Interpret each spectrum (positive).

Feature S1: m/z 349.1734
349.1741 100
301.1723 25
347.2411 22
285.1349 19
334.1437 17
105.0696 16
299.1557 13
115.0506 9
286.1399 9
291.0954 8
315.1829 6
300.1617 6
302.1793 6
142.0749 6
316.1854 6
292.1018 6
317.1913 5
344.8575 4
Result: Mass differences fit H2S to 315.1829. By mass alone: 105.0696 C8H9+. RT 1742 s.

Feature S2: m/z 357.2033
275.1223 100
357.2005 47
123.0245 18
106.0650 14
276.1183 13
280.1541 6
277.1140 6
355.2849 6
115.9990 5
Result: Ranked ion formulas (unconfirmed): C17H29N2O6+ 0.18. By mass alone: 106.0650 C7H8N+. RT 1891 s.

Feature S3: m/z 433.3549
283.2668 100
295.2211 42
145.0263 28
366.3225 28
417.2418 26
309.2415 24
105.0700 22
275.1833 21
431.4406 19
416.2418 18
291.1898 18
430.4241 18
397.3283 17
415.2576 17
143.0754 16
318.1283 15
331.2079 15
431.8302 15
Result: By mass alone: 105.0700 C8H9+. RT 1886 s.

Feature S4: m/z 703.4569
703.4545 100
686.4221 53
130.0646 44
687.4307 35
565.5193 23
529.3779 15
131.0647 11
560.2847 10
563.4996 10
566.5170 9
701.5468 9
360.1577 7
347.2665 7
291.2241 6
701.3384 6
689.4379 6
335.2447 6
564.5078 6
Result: Mass differences fit NH3 to 686.4221. By mass alone: 130.0646 C9H8N+. Possible markers: 130.0646 (indole methylene). RT 1759 s.

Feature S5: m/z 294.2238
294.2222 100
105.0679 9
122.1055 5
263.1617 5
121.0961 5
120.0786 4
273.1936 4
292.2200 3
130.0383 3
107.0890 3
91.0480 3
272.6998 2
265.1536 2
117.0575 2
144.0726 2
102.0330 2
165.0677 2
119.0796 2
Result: Unassigned. RT 1876 s.

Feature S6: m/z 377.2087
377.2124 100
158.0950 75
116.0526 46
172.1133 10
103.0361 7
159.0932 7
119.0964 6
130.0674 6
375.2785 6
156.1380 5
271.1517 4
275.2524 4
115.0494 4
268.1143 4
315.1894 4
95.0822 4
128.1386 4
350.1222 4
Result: By mass alone: 158.0950 C11H12N+, 156.1380 C9H18NO+, 115.0494 C4H7N2O2+. RT 1803 s.

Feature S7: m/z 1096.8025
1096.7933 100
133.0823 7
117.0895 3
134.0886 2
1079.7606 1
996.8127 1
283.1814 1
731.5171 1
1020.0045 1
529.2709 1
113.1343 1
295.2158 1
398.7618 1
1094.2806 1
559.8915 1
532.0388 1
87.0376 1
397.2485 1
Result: Best ion formula, uncertain: C54H114NO20+. This scan alone may not settle the call. RT 1930 s.

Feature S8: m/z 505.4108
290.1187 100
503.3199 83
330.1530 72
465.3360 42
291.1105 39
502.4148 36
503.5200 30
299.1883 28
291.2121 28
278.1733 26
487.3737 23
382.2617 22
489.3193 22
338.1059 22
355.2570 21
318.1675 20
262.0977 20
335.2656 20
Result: Best ion formula, uncertain: C28H57O7+. This ion alone may not settle the call. RT 1767 s.

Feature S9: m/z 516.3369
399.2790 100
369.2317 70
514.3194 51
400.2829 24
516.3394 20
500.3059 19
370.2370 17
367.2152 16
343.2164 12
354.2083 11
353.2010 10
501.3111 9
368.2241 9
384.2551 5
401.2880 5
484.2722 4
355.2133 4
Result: Ranked ion formulas (unconfirmed): C27H50NO6S+ 0.32. RT 1798 s.

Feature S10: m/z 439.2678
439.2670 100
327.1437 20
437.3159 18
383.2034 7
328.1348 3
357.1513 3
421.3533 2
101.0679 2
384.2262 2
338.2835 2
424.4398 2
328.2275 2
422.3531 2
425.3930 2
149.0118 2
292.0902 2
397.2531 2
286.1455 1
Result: Mass differences fit C4H8 to 383.2034. RT 1777 s.

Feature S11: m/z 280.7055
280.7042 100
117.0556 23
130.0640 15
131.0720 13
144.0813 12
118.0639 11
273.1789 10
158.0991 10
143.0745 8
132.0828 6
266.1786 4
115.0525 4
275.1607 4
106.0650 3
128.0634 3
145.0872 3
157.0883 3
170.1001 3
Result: Unassigned. RT 1810 s.

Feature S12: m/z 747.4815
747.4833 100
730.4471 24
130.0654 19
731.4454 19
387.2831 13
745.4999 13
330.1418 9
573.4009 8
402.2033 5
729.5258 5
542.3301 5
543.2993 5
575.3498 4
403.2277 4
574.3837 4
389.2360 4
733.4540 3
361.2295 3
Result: Mass differences fit NH3 to 730.4471. By mass alone: 130.0654 C9H8N+. Possible markers: 130.0654 (indole methylene). RT 1750 s.

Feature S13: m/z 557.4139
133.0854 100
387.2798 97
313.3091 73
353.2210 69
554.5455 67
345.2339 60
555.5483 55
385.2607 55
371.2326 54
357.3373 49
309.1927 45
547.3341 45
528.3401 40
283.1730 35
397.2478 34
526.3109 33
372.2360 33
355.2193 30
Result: No confident match or formula. RT 1926 s.

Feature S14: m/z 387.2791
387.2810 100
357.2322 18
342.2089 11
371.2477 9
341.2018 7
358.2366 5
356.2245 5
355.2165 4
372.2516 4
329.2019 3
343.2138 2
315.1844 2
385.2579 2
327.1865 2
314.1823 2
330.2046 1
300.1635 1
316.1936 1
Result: Ranked ion formulas (unconfirmed): C27H35N2+ 0.17. RT 1809 s.

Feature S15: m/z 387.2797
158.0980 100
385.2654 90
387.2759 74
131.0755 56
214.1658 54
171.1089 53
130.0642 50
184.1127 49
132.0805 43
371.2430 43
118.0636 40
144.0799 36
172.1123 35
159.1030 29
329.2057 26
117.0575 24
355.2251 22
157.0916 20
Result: By mass alone: 172.1123 C12H14N+, 144.0799 C10H10N+, 132.0805 C9H10N+, 130.0642 C9H8N+. Possible markers: 130.0642 (indole methylene). RT 1851 s.

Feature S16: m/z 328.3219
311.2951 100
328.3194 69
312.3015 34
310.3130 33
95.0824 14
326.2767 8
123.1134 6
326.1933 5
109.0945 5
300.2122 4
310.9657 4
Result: Best ion formula, uncertain: C20H42NO2+. The call may need more than this one scan. RT 1840 s.

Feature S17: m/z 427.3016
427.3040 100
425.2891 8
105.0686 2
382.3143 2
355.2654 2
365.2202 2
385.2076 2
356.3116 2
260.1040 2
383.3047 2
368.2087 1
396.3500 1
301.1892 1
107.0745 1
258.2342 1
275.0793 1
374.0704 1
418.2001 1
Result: By mass alone: 105.0686 C8H9+. RT 1804 s.

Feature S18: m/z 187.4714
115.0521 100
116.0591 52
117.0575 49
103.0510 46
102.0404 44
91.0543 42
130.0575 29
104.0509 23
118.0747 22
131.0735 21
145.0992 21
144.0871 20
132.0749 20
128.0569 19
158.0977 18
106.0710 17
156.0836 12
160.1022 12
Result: No annotation. RT 1812 s.

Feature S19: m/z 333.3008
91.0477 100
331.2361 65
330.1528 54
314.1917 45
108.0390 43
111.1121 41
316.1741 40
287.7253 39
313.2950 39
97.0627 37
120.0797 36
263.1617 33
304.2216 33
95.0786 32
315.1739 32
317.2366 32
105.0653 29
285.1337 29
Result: By mass alone: 120.0797 C8H10N+, 105.0653 C3H9N2O2+. Possible markers: 120.0797 (phenylalanine immonium). RT 1752 s.

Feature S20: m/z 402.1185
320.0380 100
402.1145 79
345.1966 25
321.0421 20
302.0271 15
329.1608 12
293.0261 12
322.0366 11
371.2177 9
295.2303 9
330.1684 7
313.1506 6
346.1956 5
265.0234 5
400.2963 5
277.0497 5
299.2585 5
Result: No annotation. RT 1849 s.

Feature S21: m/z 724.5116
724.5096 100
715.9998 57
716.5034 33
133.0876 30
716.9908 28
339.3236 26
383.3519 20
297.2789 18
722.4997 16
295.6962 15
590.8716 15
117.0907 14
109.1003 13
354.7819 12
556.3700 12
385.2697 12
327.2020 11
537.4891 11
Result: By mass alone: 109.1003 C8H13+. RT 1906 s.

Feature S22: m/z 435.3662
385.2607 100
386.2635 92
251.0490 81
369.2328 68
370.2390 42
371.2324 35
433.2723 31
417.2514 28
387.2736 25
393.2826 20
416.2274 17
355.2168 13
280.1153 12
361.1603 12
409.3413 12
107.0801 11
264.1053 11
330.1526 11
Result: By mass alone: 107.0801 C3H11N2O2+. RT 1796 s.

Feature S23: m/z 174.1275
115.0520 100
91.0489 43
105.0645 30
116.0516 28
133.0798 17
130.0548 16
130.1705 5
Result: Mass differences fit C3H9N to 115.0520. RT 1764 s.

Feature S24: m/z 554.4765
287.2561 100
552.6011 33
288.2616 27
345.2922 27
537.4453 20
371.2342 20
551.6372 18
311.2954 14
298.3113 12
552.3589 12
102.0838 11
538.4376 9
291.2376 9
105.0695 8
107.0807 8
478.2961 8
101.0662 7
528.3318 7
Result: Mass differences fit NH3 to 537.4453. By mass alone: 107.0807 C3H11N2O2+, 105.0695 C8H9+. RT 1830 s.

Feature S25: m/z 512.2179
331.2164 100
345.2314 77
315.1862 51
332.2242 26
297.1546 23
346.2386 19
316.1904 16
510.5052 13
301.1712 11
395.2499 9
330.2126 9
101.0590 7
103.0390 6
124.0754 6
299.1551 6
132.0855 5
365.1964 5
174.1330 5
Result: By mass alone: 174.1330 C6H16N5O+, 124.0754 C7H10NO+, 103.0390 C4H7O3+. RT 1776 s.

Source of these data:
Organism: Bacteria (unidentified marine isolate)
Acquired on: micrOTOF-Q II
Study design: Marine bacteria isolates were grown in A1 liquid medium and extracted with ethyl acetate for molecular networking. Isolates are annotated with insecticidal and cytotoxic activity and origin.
Extract: ethyl acetate
Material: bacterial culture extract
Medium: A1 liquid medium
Insecticidal activity class: C
Method: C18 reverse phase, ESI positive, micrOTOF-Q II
Setting: cnidarian-associated
Project: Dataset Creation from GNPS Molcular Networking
